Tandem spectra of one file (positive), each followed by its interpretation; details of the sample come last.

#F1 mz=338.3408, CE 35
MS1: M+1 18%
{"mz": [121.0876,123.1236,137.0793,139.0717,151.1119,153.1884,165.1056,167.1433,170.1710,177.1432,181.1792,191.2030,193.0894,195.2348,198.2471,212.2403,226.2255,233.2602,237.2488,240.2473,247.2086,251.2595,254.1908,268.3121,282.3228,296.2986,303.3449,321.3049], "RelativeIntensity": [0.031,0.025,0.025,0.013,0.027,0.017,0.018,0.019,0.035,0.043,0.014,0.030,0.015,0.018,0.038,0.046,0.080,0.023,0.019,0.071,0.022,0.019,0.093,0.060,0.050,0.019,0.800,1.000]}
Best ion formula, uncertain: C22H44NO+. This scan alone may not settle the call. Retention 2535 s.

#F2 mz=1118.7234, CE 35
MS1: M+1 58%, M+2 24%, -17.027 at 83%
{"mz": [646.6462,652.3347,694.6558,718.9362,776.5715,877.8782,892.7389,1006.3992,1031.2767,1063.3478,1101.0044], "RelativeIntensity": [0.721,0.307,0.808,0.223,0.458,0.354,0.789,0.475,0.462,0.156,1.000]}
Best ion formula, uncertain: C60H96N9O11+. This ion alone may not settle the call. Retention 2535 s.

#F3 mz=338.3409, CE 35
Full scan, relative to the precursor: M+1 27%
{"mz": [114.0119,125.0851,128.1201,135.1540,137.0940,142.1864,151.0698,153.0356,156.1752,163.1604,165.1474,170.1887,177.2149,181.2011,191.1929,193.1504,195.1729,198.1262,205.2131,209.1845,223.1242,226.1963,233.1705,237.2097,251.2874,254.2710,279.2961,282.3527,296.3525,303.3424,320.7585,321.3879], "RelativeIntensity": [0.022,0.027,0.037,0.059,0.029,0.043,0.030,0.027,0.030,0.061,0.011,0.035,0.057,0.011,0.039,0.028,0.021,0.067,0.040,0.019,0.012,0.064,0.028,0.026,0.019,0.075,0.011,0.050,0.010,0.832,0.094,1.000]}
Best ion formula, uncertain: C22H44NO+. This scan alone may not settle the call. Some main peaks are unassigned, so the spectrum may be mixed. Retention 2537 s.

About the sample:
Organism listed for the study: Brassica oleracea var. capitata
Instrument: LTQ-FT (Thermo Fisher Scientific)
Sample: cultivar: YR Tenkuu; tissue: leaf; organism: Brassica oleracea var. capitata
Title: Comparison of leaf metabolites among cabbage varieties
